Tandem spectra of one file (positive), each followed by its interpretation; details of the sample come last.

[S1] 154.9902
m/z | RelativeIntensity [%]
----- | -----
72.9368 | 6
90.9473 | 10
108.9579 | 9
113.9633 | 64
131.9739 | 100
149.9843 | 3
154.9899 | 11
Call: Likely inorganic or metal-containing ion. (p = 0.80). Observed at 9.5 min.

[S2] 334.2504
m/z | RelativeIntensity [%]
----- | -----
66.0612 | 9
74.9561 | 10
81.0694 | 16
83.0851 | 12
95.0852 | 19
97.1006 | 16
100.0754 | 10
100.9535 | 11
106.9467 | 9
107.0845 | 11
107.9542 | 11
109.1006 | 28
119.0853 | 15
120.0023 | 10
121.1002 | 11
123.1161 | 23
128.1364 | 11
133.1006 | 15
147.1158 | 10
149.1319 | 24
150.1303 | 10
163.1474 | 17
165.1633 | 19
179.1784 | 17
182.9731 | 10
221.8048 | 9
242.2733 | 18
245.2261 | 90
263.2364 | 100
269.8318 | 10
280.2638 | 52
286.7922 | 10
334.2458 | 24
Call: No annotation. Observed at 9.5 min.

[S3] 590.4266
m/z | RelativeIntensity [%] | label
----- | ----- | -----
57.0702 | 4 | C4H9+
62.0638 | 2 | 
71.0852 | 19 | C5H11+
73.0282 | 2 | 
85.1008 | 15 | C6H13+
87.0437 | 9 | C4H7O2+
89.0593 | 85 | 
103.0384 | 2 | 
107.0699 | 10 | C4H11O3+
119.0473 | 2 | 
121.0645 | 25 | C8H9O+
131.0691 | 5 | C6H11O3+
133.0857 | 100 | 
135.0793 | 5 | C9H11O+
139.0743 | 2 | 
147.0803 | 15 | C10H11O+
149.0958 | 14 | C10H13O+
163.1113 | 8 | C11H15O+
165.0907 | 31 | C10H13O2+
177.1120 | 19 | 
177.1262 | 3 | 
191.1053 | 4 | C12H15O2+
193.1210 | 4 | 
209.1173 | 13 | C12H17O3+
211.1314 | 3 | 
221.1376 | 2 | 
245.1894 | 2 | 
247.2051 | 52 | C17H27O+
252.7407 | 2 | 
255.1583 | 3 | 
273.2206 | 4 | 
278.1896 | 2 | 
291.2312 | 83 | C19H31O2+
335.2562 | 3 | 
359.2063 | 2 | 
481.0197 | 2 | 
Call: [M+NH4]+ of C31H56O9; a weak lead is CCCCCCCCCc1ccc(OCCOCCOCCOCCOCCOCCOCCOCCO)cc1 or something close to it. (p = 0.52). Observed at 9.9 min.
Candidates for C31H56O9 [M+NH4]+, with the chance of each: CCCCCCCCCc1ccc(OCCOCCOCCOCCOCCOCCOCCOCCO)cc1 (30%) | CCCCCCC(C)(C)c1ccc(OCCOCCOCCOCCOCCOCCOCCOCCO)cc1 (20%) | not listed (50%)

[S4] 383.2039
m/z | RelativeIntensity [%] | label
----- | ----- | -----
56.9320 | 3 | 
67.0549 | 8 | C5H7+
76.0929 | 3 | 
88.9019 | 4 | 
109.1008 | 52 | C8H13+
113.9572 | 3 | 
120.0795 | 4 | 
123.0902 | 3 | 
137.0965 | 4 | C9H13O+
145.1018 | 7 | C11H13+
155.1074 | 13 | 
173.1167 | 25 | C9H17O3+
205.9970 | 4 | 
223.7871 | 3 | 
235.0424 | 3 | 
246.0915 | 4 | 
260.1078 | 3 | 
267.1219 | 6 | 
274.9771 | 3 | 
281.1363 | 4 | C13H22NaO5+
327.1421 | 12 | 
362.9010 | 4 | 
374.8788 | 3 | 
379.0766 | 4 | 
381.0989 | 4 | 
383.2036 | 100 | precursor
Call: [M+Na]+ of C18H32O7, probably Tributyl citrate, CCCCOC(=O)CC(O)(CC(=O)OCCCC)C(=O)OCCCC. Likely class: Carboxylic acids and derivatives. This scan alone may not settle the call. (p = 0.80). Observed at 9.7 min.
Candidates for C18H32O7 [M+Na]+, with the chance of each: Tributyl citrate, CCCCOC(=O)CC(O)(CC(=O)OCCCC)C(=O)OCCCC (80%) | tris(2-methylpropyl) 2-hydroxypropane-1,2,3-tricarboxylate, CC(C)COC(=O)CC(O)(CC(=O)OCC(C)C)C(=O)OCC(C)C (5%) | not listed (15%)

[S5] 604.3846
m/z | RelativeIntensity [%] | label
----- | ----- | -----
87.0437 | 23 | C4H7O2+
121.0645 | 7 | C8H9O+
163.0751 | 16 | C10H11O2+
177.1272 | 100 | C12H17O+
189.0898 | 1 | 
207.1013 | 84 | C12H15O3+
219.1377 | 12 | C14H19O2+
263.1638 | 99 | C16H23O3+
Call: [M+NH4]+ of C34H50O8, probably Cc1cc(CCC(=O)OCCOCCOCCOC(=O)CCc2cc(C)c(O)c(C(C)(C)C)c2)cc(C(C)(C)C)c1O. Likely class: Benzene and substituted derivatives. (p = 0.85). Observed at 9.9 min.
Candidates for C34H50O8 [M+NH4]+, with the chance of each: Cc1cc(CCC(=O)OCCOCCOCCOC(=O)CCc2cc(C)c(O)c(C(C)(C)C)c2)cc(C(C)(C)C)c1O (85%) | not listed (15%)

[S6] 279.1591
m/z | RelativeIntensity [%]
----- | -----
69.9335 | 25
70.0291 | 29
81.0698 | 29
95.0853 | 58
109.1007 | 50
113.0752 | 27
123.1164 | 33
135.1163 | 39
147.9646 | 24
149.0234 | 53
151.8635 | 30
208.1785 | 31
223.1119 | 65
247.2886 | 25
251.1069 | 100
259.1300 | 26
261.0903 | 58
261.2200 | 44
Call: Ion C16H23O4+, likely [M+H]+ of C16H22O4; structure open. Observed at 9.8 min.

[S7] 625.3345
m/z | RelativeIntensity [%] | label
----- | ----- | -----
50.0407 | 1 | 
67.0888 | 1 | 
69.0450 | 1 | 
73.0285 | 1 | C3H5O2+
89.0594 | 1 | C4H9O2+
133.0860 | 2 | C6H13O3+
154.1506 | 1 | 
155.0188 | 2 | C3H7O7+
171.0137 | 10 | C3H7O8+
197.1404 | 1 | 
198.2519 | 1 | 
257.0922 | 1 | 
316.7523 | 1 | 
382.1061 | 1 | 
420.1168 | 1 | 
424.1166 | 1 | 
429.3952 | 1 | 
433.2170 | 2 | 
443.0835 | 1 | 
479.9404 | 1 | 
569.2715 | 10 | C27H46KO10+ loss of C4H8
607.3230 | 23 | C31H52KO9+ loss of H2O
625.3335 | 100 | precursor
Call: Ion C31H54KO10+, likely [M+K]+ of C31H54O10; structure open. This ion alone may not settle the call. (p = 0.73). Observed at 9.8 min.

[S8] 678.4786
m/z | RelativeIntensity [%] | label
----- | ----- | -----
71.0853 | 14 | C5H11+
73.0285 | 6 | C3H5O2+
85.1008 | 23 | C6H13+
87.0436 | 19 | C4H7O2+
89.0594 | 94 | C4H9O2+
107.0701 | 11 | C4H11O3+
121.0650 | 17 | C8H9O+
130.0860 | 4 | 
131.0697 | 11 | C6H11O3+
132.0021 | 4 | 
133.0858 | 100 | C6H13O3+
141.8630 | 4 | 
141.9906 | 4 | 
147.0804 | 19 | C10H11O+
149.0956 | 18 | C10H13O+
163.1116 | 12 | C11H15O+
165.0910 | 22 | C10H13O2+
167.1057 | 6 | C10H15O2+
175.0976 | 4 | 
177.1122 | 22 | C8H17O4+
191.1062 | 6 | C12H15O2+
193.1217 | 6 | C12H17O2+
196.0166 | 4 | 
197.8282 | 4 | 
204.9890 | 4 | 
209.1171 | 9 | C12H17O3+
247.2053 | 58 | C17H27O+
273.2219 | 7 | 
274.2967 | 4 | 
291.2317 | 94 | C19H31O2+
335.2576 | 6 | C21H35O3+
338.2946 | 4 | 
369.1721 | 6 | 
370.1806 | 4 | 
459.6730 | 4 | 
622.3813 | 4 | 
Call: [M+NH4]+ of C35H64O11; a weak lead is CCCCCCCCCc1ccc(OCCOCCOCCOCCOCCOCCOCCOCCOCCOCCO)cc1 or something close to it. (p = 0.52). Observed at 9.9 min.
Candidates for C35H64O11 [M+NH4]+, with the chance of each: CCCCCCCCCc1ccc(OCCOCCOCCOCCOCCOCCOCCOCCOCCOCCO)cc1 (17%) | CCCCCCC(C)(C)c1ccc(OCCOCCOCCOCCOCCOCCOCCOCCOCCOCCO)cc1 (14%) | CC(C)CC(C)CC(C)c1ccc(OCCOCCOCCOCCOCCOCCOCCOCCOCCOCCO)cc1 (6%) | not listed (63%)

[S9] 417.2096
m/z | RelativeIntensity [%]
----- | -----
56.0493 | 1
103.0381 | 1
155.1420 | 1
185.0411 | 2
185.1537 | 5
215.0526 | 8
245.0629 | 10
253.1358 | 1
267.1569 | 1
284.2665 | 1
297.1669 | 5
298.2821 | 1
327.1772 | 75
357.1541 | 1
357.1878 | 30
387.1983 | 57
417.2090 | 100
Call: Precursor loses CH2O to 387.1983, C2H4O2 to 357.1878. Candidate ion formulas, none certain: C24H33O4S+, score 0.75. Top candidate: [M+H]+ of C24H32O4S. If C24H33O4S+: fragments: 387.1983 C23H31O3S+, 357.1878 C22H29O2S+, 327.1772 C21H27OS+, 297.1669 C20H25S+, 245.0629 C14H13O2S+, 215.0526 C13H11OS+, 185.1537 C11H21O2+. Observed at 9.7 min.

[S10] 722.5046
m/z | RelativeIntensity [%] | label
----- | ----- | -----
57.0704 | 4 | C4H9+
71.0852 | 21 | C5H11+
73.0285 | 3 | 
85.1009 | 19 | C6H13+
87.0437 | 24 | C4H7O2+
89.0594 | 100 | C4H9O2+
107.0700 | 9 | C4H11O3+
121.0645 | 13 | C8H9O+
130.0867 | 4 | 
131.0699 | 9 | C6H11O3+
133.0857 | 93 | C6H13O3+
135.0801 | 4 | 
147.0803 | 12 | C10H11O+
149.0958 | 6 | C10H13O+
163.1120 | 5 | C11H15O+
165.0908 | 16 | C10H13O2+
167.1063 | 2 | 
175.0959 | 4 | 
177.1120 | 21 | C8H17O4+
191.1063 | 7 | C12H15O2+
193.1222 | 4 | 
209.1172 | 6 | C12H17O3+
211.1325 | 3 | 
235.1326 | 2 | 
245.1888 | 2 | 
247.2054 | 69 | C17H27O+
261.2210 | 3 | 
273.2209 | 9 | C19H29O+
289.2519 | 5 | C20H33O+
291.2314 | 79 | C19H31O2+
317.2487 | 3 | 
335.2580 | 2 | 
371.1632 | 3 | 
372.1634 | 2 | 
373.1628 | 2 | 
374.1609 | 3 | 
Call: [M+NH4]+ of C37H68O12; a weak lead is CCCCCCCCCc1ccc(OCCOCCOCCOCCOCCOCCOCCOCCOCCOCCOCCO)cc1 or something close to it. Likely class: Phenol ethers. (p = 0.52). Observed at 9.9 min.
Candidates for C37H68O12 [M+NH4]+, with the chance of each: CCCCCCCCCc1ccc(OCCOCCOCCOCCOCCOCCOCCOCCOCCOCCOCCO)cc1 (37%) | CCCCCCC(C)(C)c1ccc(OCCOCCOCCOCCOCCOCCOCCOCCOCCOCCOCCO)cc1 (11%) | CCC(C)CCC(CC)c1ccc(OCCOCCOCCOCCOCCOCCOCCOCCOCCOCCOCCO)cc1 (6%) | not listed (46%)

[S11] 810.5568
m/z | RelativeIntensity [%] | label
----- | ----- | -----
67.9619 | 4 | 
69.9627 | 4 | 
79.9068 | 4 | 
85.1014 | 13 | C6H13+
87.0438 | 22 | C4H7O2+
89.0594 | 78 | C4H9O2+
116.8570 | 4 | 
121.0647 | 22 | C8H9O+
127.1213 | 4 | 
131.0702 | 5 | C6H11O3+
133.0856 | 100 | C6H13O3+
135.0807 | 5 | C9H11O+
147.0806 | 11 | C10H11O+
149.0959 | 10 | C10H13O+
149.1318 | 4 | C11H17+
163.1113 | 8 | C11H15O+
165.0912 | 16 | C10H13O2+
177.1113 | 24 | C8H17O4+
245.8714 | 4 | 
247.2054 | 77 | C17H27O+
273.2229 | 13 | 
291.2315 | 81 | C19H31O2+
370.1189 | 5 | 
382.2725 | 4 | C25H36NO2+
557.1677 | 4 | 
647.2061 | 5 | 
678.0178 | 4 | 
680.9261 | 5 | 
696.5341 | 5 | 
760.3713 | 5 | 
Call: [M+NH4]+ of C41H76O14; a weak lead is CCCCCCCCCc1ccc(OCCOCCOCCOCCOCCOCCOCCOCCOCCOCCOCCOCCOCCO)cc1 or something close to it. This scan alone may not settle the call. (p = 0.52). Observed at 9.8 min.
Candidates for C41H76O14 [M+NH4]+, with the chance of each: CCCCCCCCCc1ccc(OCCOCCOCCOCCOCCOCCOCCOCCOCCOCCOCCOCCOCCO)cc1 (19%) | CCCCCCC(C)(C)c1ccc(OCCOCCOCCOCCOCCOCCOCCOCCOCCOCCOCCOCCOCCO)cc1 (4%) | CCC(C)CCC(CC)c1ccc(OCCOCCOCCOCCOCCOCCOCCOCCOCCOCCOCCOCCOCCO)cc1 (4%) | CCCCCC(C)(CC)c1ccc(OCCOCCOCCOCCOCCOCCOCCOCCOCCOCCOCCOCCOCCO)cc1 (3%) | not listed (70%)

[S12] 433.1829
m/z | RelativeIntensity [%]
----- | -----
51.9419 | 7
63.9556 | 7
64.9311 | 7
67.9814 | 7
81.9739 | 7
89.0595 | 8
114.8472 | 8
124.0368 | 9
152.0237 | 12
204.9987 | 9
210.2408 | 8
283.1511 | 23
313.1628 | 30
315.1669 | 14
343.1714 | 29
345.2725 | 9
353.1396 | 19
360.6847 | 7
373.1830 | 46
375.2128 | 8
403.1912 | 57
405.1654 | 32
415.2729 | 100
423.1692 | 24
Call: Ion formula probably C21H30NaO8+. This scan alone may not settle the call. Observed at 9.4 min.

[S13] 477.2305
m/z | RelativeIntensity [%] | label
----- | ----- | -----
53.0028 | 1 | 
103.0384 | 2 | 
111.9797 | 1 | 
133.9828 | 1 | 
141.0053 | 1 | 
155.1421 | 1 | 
160.1987 | 1 | 
185.0409 | 3 | C6H10NaO5+
185.1532 | 7 | C11H21O2+
198.8915 | 1 | 
200.9735 | 1 | 
202.9118 | 1 | 
215.0524 | 13 | C7H12NaO6+
231.0483 | 1 | 
245.0629 | 21 | C8H14NaO7+
256.8772 | 2 | 
269.8206 | 1 | 
275.0736 | 16 | C9H16NaO8+
297.1654 | 3 | 
305.0836 | 7 | C10H18NaO9+
327.1771 | 56 | C15H28NaO6+
331.2580 | 3 | 
357.1877 | 23 | C16H30NaO7+
387.1984 | 42 | C17H32NaO8+ loss of C3H6O3
393.3129 | 1 | 
411.1270 | 1 | 
417.2089 | 62 | C18H34NaO9+ loss of C2H4O2
447.2193 | 64 | C19H36NaO10+ loss of CH2O
449.1580 | 2 | 
467.1789 | 1 | 
477.2299 | 100 | precursor
Call: Ion formula probably C20H38NaO11+. (p = 0.66). Observed at 9.6 min.

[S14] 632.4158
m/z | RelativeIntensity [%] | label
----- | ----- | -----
63.9775 | 5 | 
73.0288 | 14 | C3H5O2+
87.0437 | 22 | C4H7O2+
89.0592 | 23 | 
93.8594 | 5 | 
121.0648 | 9 | C8H9O+
133.0864 | 19 | 
161.1270 | 5 | 
163.0767 | 9 | 
177.1132 | 10 | 
177.1269 | 83 | C12H17O+
193.0271 | 8 | 
207.1015 | 99 | C12H15O3+
210.1184 | 6 | 
219.1386 | 9 | 
245.7312 | 5 | 
263.1638 | 100 | C16H23O3+
288.8600 | 5 | 
293.0604 | 7 | 
303.8219 | 6 | 
363.7719 | 6 | 
376.0794 | 6 | 
404.1374 | 5 | 
407.0611 | 6 | 
463.5219 | 5 | 
465.5055 | 6 | 
484.9732 | 6 | 
543.2835 | 6 | 
Call: Ion C36H58NO8+, likely [M+NH4]+ of C36H54O8; structure open. (p = 0.71). Observed at 10.0 min.
Candidates for C36H54O8 [M+NH4]+, with the chance of each: Cc1cc(CCC(=O)OCCOCCCCOCCOC(=O)CCc2cc(C)c(O)c(C(C)(C)C)c2)cc(C(C)(C)C)c1O (in silico) (16%) | not listed (84%)

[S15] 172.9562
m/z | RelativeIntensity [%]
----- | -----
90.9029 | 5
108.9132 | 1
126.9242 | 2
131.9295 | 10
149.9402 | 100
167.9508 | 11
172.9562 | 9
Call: Likely inorganic or metal-containing ion. (p = 0.80). Observed at 9.5 min.

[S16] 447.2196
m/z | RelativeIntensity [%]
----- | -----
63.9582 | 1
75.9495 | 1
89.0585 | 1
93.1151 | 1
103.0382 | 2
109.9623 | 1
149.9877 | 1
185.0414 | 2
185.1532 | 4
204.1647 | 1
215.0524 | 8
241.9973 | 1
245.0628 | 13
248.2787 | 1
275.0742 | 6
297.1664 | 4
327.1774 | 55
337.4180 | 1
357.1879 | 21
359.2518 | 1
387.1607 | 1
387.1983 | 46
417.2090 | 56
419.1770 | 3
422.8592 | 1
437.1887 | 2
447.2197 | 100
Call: Precursor loses CH2O to 417.2090, C2H4O2 to 387.1983. Candidate ion formulas, none certain: C25H35O5S+, score 0.39; C19H36NaO10+, score 0.26. Observed at 9.6 min.

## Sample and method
MS platform: LTQ Orbitrap Elite
Run type: blank
Title: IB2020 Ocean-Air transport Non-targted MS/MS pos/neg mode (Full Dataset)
